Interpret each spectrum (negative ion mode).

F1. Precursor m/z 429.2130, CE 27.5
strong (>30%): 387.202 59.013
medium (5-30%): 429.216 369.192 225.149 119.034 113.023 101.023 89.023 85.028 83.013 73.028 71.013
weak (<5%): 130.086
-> Neutral losses: C2H2O to 387.202, C2H4O2 to 369.192.

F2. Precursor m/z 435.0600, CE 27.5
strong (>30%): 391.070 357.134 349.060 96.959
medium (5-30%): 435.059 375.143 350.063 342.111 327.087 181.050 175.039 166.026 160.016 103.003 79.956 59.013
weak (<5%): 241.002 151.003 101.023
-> Neutral losses: CO2 to 391.070, C3H2O3 to 349.060. Low-mass fragments fit 166.026 C6H4N3O3-.

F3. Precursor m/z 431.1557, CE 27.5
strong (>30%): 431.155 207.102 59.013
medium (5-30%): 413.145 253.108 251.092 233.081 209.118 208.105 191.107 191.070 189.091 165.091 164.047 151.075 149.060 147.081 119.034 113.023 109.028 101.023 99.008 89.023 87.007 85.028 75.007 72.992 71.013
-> Likely formula C19H28O11 ([M-H]-, ion C19H27O11-).
Assigned peaks: m/z 147.081 C10H11O-; m/z 149.060 C9H9O2-; m/z 189.091 C12H13O2-; m/z 207.102 C12H15O3-; m/z 233.081 C13H13O4-; m/z 251.092 C13H15O5-; m/z 253.108 C13H17O5-; m/z 431.155 C19H27O11- precursor

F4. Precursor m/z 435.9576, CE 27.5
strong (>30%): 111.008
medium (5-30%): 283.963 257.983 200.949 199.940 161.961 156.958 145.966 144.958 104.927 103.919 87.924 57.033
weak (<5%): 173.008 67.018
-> Likely inorganic or metal-containing ion.

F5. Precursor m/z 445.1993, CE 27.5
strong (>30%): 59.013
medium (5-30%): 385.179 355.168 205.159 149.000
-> Neutral losses: C2H4O2 to 385.179.

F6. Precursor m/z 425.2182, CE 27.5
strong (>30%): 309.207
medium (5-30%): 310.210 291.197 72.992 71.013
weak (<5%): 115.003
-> Ranked ion formulas (unconfirmed): C23H29N4O4- (score 0.08, explains 79%).

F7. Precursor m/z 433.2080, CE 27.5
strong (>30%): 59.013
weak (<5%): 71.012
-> Ion formula C20H33O10-; adduct and structure open.

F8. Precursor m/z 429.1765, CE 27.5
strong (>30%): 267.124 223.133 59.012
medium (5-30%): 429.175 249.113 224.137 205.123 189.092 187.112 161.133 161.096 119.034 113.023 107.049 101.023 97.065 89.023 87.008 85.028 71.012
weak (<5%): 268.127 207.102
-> Neutral losses: C6H10O5 to 267.124, C6H12O6 to 249.113.

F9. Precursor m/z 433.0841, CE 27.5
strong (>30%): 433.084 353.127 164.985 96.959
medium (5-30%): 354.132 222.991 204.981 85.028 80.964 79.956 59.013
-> Ion formula probably C14H25O11S2-.

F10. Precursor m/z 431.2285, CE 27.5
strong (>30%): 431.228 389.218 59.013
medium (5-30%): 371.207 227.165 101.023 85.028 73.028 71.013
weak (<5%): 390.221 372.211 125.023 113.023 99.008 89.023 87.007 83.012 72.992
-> Ion formula C21H35O9-; adduct and structure open.

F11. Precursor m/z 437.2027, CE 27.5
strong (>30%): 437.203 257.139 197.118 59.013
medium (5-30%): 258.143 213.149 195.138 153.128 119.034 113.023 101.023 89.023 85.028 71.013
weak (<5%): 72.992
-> Ion formula C19H33O11-; adduct and structure open.

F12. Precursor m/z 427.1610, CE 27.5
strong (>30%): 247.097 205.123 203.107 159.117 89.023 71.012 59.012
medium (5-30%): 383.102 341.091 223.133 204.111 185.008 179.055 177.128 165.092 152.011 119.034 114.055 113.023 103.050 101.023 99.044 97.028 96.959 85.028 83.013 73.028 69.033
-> Ion formula probably C20H27O10-. The call may need more than this one scan.

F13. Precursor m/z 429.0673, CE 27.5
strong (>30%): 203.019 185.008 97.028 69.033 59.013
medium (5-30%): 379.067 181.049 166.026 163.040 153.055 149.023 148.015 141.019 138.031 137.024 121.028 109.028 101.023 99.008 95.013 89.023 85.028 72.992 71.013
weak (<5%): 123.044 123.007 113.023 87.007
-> Low-mass fragments fit 166.026 C6H4N3O3-, 138.031 C5H4N3O2-.

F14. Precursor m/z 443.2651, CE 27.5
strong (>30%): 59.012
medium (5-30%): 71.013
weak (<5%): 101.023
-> Ion formula probably C23H39O8-. The call may need more than this one scan.

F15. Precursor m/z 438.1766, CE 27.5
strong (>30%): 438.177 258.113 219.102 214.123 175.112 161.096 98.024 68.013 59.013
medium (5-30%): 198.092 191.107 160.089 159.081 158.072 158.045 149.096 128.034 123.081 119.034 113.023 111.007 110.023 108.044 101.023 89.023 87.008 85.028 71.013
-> Neutral losses: C6H12O6 to 258.113. Low-mass fragments fit 160.089 C9H10N3-, 158.072 C9H8N3-.

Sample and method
Study organism: Portulaca oleracea
Acquired on: Q Exactive
Study: Reference metabolome of Portulaca oleracea, several tissues, redundant spectra removed
